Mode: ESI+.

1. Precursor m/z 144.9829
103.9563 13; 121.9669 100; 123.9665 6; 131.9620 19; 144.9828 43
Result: Ion formula probably C5H2N2NaS+. This scan alone may not settle the call. Much of the strong signal is not assigned to this ion. It comes off at 673 s.

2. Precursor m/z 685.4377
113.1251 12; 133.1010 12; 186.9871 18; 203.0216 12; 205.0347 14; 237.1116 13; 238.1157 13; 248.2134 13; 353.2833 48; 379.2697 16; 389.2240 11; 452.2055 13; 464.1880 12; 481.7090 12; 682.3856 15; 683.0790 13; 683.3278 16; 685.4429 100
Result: Ion formula probably C42H63NaO4P+. This ion alone may not settle the call. It comes off at 674 s.

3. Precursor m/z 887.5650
85.1020 3; 91.0550 5 C7H7+; 93.0731 5; 95.0870 5 C7H11+; 131.0859 4; 184.0763 5; 185.1352 3; 203.1800 9 C15H23+; 341.3061 29 C21H41O3+; 342.3081 10; 395.3152 3; 625.5212 6; 627.5345 100; 628.5375 52; 629.5468 16; 630.5547 7
Result: The ion is C47H84O13P+. Class: Glycerophospholipids. (p = 0.99). It comes off at 674 s.

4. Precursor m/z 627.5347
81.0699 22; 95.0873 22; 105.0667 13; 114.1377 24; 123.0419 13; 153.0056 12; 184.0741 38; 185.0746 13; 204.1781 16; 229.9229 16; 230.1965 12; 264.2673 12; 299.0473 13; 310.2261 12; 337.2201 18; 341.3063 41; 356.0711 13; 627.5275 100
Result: Small ions: 105.0667 C3H9N2O2+, 81.0699 C6H9+. It comes off at 674 s.

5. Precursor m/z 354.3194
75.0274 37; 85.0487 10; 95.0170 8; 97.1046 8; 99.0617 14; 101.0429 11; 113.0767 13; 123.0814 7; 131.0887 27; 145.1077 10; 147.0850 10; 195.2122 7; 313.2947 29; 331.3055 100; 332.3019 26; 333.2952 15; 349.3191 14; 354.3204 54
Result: Small ions: 123.0814 C8H11O+. It comes off at 677 s.

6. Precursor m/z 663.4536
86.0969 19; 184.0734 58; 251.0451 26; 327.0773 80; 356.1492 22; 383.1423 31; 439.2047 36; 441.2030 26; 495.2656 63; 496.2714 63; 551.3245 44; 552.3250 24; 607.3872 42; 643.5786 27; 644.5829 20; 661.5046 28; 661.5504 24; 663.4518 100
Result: Small ions: 86.0969 C5H12N+. It comes off at 678 s.

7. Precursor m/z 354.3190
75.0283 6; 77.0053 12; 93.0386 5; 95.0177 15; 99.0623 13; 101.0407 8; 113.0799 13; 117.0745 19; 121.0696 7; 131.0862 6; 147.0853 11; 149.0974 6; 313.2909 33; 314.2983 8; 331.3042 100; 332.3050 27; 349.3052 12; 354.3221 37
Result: Small ions: 149.0974 C10H13O+, 131.0862 C10H11+. It comes off at 679 s.

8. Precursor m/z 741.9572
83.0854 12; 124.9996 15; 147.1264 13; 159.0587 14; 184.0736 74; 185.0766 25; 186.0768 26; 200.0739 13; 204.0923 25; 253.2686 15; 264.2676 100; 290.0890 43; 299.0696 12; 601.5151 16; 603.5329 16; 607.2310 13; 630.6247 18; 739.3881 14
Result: Small ions: 83.0854 C6H11+. It comes off at 679 s.

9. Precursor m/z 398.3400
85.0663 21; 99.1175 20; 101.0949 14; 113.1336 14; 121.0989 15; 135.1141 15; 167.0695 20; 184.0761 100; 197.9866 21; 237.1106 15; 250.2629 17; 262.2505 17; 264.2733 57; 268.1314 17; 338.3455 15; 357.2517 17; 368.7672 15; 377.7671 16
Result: Small ions: 113.1336 C8H17+, 99.1175 C7H15+. It comes off at 679 s.

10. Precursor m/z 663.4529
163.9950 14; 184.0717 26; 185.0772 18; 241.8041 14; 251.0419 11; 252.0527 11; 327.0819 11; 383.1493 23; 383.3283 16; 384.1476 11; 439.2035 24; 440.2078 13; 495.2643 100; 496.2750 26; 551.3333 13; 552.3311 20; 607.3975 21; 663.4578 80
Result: The ion is C42H64O4P+. It comes off at 679 s.

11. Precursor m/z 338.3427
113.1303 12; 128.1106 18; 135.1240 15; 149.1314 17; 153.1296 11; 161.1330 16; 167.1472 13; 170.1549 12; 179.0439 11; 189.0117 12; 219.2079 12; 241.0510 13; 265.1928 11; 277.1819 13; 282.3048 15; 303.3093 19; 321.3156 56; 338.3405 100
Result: Unassigned. It comes off at 685 s.

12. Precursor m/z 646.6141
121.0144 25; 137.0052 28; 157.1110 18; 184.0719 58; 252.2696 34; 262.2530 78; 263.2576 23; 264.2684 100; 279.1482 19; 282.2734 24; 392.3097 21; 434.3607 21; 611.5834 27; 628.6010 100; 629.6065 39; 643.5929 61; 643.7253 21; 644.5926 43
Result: Not annotated. It comes off at 686 s.

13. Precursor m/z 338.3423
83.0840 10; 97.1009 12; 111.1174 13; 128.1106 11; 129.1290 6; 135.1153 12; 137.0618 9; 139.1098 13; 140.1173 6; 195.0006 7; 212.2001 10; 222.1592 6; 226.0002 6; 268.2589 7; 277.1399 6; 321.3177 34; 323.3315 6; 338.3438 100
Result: The ion is C22H44NO+. It comes off at 687 s.

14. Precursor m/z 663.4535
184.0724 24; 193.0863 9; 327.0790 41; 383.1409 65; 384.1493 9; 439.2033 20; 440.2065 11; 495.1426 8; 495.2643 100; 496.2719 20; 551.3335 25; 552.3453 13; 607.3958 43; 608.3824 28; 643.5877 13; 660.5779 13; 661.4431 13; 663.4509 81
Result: Neutral losses: C4H8 to 607.3958. It comes off at 687 s.

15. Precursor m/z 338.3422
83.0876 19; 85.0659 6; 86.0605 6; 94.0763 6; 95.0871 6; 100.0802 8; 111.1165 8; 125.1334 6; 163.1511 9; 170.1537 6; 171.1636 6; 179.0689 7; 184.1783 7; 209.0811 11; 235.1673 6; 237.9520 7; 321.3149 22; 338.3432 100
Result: Ion formula probably C22H44NO+. It comes off at 688 s.

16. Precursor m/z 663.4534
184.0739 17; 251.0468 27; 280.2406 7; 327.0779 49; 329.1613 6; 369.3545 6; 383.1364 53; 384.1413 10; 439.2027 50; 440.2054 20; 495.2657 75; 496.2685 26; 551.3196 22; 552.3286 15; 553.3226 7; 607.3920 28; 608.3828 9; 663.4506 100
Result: Neutral losses: C4H8 to 607.3920. It comes off at 689 s.

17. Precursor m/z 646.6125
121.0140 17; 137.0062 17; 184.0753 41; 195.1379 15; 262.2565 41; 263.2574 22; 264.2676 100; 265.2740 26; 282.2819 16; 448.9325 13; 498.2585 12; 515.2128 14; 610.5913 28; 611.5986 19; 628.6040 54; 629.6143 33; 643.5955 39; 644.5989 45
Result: Neutral losses: H2O to 628.6040. It comes off at 691 s.

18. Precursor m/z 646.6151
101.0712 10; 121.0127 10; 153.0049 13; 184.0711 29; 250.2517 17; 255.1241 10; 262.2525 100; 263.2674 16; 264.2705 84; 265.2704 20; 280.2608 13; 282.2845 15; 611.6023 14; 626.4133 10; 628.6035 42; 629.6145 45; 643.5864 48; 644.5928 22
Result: Ion C42H80NO3+, likely [M+H]+ of C42H79NO3; structure open. It comes off at 694 s.

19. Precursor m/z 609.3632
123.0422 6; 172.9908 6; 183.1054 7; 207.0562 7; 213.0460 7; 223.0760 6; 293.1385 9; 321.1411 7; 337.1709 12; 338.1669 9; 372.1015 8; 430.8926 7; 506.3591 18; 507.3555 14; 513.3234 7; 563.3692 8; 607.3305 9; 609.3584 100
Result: Likely siloxane background ion. This scan alone may not settle the call. (p = 0.88). It comes off at 695 s.

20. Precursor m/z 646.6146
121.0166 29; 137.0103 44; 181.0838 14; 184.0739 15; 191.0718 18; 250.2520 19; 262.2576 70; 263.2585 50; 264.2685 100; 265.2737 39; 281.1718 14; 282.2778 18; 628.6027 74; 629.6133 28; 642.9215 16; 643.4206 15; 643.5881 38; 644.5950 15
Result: Ion formula probably C42H80NO3+. It comes off at 696 s.

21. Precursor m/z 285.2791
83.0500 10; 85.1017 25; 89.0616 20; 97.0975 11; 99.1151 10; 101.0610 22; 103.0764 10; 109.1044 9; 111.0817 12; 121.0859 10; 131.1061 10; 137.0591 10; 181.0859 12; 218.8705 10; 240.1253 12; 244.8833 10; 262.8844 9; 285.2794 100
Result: Ion C18H37O2+, likely [M+H]+ of C18H36O2; structure open. It comes off at 698 s.

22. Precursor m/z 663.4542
184.0753 8; 198.0880 4; 251.0470 22 C12H12O4P+; 327.0779 47; 328.0797 12; 383.1395 44; 384.1424 13; 439.2038 49 C26H32O4P+; 440.2110 14; 495.2674 82 C30H40O4P+ loss of C12H24; 496.2740 25 C30H41O4P+•; 551.3350 37; 552.3331 11; 607.3922 57 C38H56O4P+ loss of C4H8; 608.3955 24; 643.6008 4; 644.5723 6; 663.4543 100 C42H64O4P+ precursor
Result: Tentatively Tris(2,4-di-tert-butylphenyl)phosphate, CC(C)(C)c1ccc(OP(=O)(Oc2ccc(C(C)(C)C)cc2C(C)(C)C)Oc2ccc(C(C)(C)C)cc2C(C)(C)C)c(C(C)(C)C)c1 or a related isomer (C42H63O4P, [M+H]+). This scan alone may not settle the call. (p = 0.69). It comes off at 700 s.
Structure candidates for C42H63O4P [M+H]+, most likely first: Tris(2,4-di-tert-butylphenyl)phosphate, CC(C)(C)c1ccc(OP(=O)(Oc2ccc(C(C)(C)C)cc2C(C)(C)C)Oc2ccc(C(C)(C)C)cc2C(C)(C)C)c(C(C)(C)C)c1 0.40; tris(2,6-ditert-butylphenyl) phosphate, CC(C)(C)c1cccc(C(C)(C)C)c1OP(=O)(Oc1c(C(C)(C)C)cccc1C(C)(C)C)Oc1c(C(C)(C)C)cccc1C(C)(C)C 0.03; not listed 0.57

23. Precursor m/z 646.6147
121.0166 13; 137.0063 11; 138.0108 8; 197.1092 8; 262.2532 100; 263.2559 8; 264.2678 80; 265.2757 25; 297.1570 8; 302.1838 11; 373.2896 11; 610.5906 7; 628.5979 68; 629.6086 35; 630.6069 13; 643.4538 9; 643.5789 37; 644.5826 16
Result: Ion C42H80NO3+, likely [M+H]+ of C42H79NO3; structure open. It comes off at 700 s.

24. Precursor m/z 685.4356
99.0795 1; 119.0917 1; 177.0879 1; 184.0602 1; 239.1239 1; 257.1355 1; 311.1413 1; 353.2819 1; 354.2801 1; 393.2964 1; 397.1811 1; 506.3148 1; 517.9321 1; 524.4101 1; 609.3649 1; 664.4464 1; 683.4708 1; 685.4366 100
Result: The ion is C42H63NaO4P+. This ion alone may not settle the call. It comes off at 701 s.

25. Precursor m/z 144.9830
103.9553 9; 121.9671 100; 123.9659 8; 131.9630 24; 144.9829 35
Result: Likely inorganic or metal-containing ion. (p = 0.80). It comes off at 704 s.

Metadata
Species: Mus musculus
Acquired on: maXis 4G
Preparation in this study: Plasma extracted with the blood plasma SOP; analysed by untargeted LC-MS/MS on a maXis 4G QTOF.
Group: specific-pathogen-free mouse
Study: Nobel twin study blood plasma
Keywords: blood, serum, twins, NAFLD, Cirrhosis
